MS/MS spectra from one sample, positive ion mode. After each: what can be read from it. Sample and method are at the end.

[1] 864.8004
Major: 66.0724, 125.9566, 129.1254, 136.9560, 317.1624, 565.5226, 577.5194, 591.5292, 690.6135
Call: Ion formula C54H106NO6+; adduct and structure open.

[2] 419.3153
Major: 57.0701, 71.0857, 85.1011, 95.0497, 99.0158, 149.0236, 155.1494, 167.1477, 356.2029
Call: No confident formula. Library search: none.

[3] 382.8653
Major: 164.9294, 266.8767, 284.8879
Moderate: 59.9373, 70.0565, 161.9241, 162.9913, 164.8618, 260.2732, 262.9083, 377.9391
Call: Reads as inorganic or metal-containing ion. (p = 0.80).

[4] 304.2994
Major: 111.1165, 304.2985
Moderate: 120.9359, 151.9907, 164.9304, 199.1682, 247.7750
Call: Ion formula C21H38N+; adduct and structure open. This scan alone may not settle the call. (p = 0.95).
Assigned peaks: 304.2985 = C21H38N+ precursor; 111.1165 = C8H15+

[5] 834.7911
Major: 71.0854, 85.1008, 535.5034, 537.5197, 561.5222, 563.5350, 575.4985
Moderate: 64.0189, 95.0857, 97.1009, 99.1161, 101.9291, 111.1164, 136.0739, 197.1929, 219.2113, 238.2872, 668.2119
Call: Ion formula C53H104NO5+; adduct and structure open. This scan alone may not settle the call.

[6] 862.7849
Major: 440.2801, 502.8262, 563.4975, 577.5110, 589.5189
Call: Ion formula C54H104NO6+; adduct and structure open.

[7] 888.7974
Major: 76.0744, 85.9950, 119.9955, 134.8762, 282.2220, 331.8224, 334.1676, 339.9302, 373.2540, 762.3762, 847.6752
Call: Best ion formula, uncertain: C56H106NO6+. This scan alone may not settle the call. Much of the strong signal is not assigned to this ion.

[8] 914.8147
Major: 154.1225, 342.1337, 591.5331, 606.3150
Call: Ion formula C58H108NO6+; adduct and structure open.

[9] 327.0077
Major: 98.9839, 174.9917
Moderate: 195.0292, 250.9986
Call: Best ion formula, uncertain: C9H19Cl3O4P+. (p = 0.80).
Ranked candidates for C9H18Cl3O4P [M+H]+: Tris(2-chloropropyl) phosphate, CC(Cl)COP(=O)(OCC(C)Cl)OCC(C)Cl 39%; Tris(1-chloro-2-propyl)phosphate, CC(CCl)OP(=O)(OC(C)CCl)OC(C)CCl 17%; bis(1-chloropropan-2-yl) 2-chloropropyl phosphate, CC(Cl)COP(=O)(OC(C)CCl)OC(C)CCl 6%; 1-chloropropan-2-yl bis(2-chloropropyl) phosphate, CC(Cl)COP(=O)(OCC(C)Cl)OC(C)CCl 4%; Tris(3-chloropropyl) phosphate, O=P(OCCCCl)(OCCCCl)OCCCCl 4%; other 30%

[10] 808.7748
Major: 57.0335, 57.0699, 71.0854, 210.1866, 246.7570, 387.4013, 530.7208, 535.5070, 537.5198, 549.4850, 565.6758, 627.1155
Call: Ion formula C51H102NO5+; adduct and structure open.

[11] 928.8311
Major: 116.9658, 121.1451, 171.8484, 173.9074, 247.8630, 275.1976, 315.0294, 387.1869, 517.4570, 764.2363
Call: Best ion formula, uncertain: C59H110NO6+. Much of the strong signal is not assigned to this ion.

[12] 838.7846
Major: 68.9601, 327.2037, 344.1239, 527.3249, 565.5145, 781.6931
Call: Best ion formula, uncertain: C52H104NO6+.

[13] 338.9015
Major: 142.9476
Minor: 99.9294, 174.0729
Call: Reads as inorganic or metal-containing ion. (p = 0.65).

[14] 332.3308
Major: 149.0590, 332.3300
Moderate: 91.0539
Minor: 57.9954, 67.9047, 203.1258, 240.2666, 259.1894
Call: Best ion formula, uncertain: C23H42N+.

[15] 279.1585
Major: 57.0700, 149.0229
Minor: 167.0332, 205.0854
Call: Tentatively Dibutyl phthalate, CCCCOC(=O)c1ccccc1C(=O)OCCCC or a related isomer (C16H22O4, [M+H]+). Likely class: Benzene and substituted derivatives. (p = 0.52).
Assigned peaks: 149.0229 = C8H5O3+; 57.0700 = C4H9+
Ranked candidates for C16H22O4 [M+H]+: Dibutyl phthalate, CCCCOC(=O)c1ccccc1C(=O)OCCCC 52%; Diisobutyl phthalate, CC(C)COC(=O)c1ccccc1C(=O)OCC(C)C 15%; other 33%

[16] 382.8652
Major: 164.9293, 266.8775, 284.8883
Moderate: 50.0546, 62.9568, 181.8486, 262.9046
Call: Reads as inorganic or metal-containing ion. (p = 0.80).

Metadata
Species: Homo sapiens
Acquired on: Thermo Q Exactive Orbitrap
Material: prostate cancer cells
Extract: butanol-methanol 1:1
Strain: CWR22res
Genotype: THEM6 overexpression
Sample: condition: CWR22res_T6_OE; chromatography: Reversed phase; Acquity CSH C18 (100 x 2.1mm, 1.7um)
Title: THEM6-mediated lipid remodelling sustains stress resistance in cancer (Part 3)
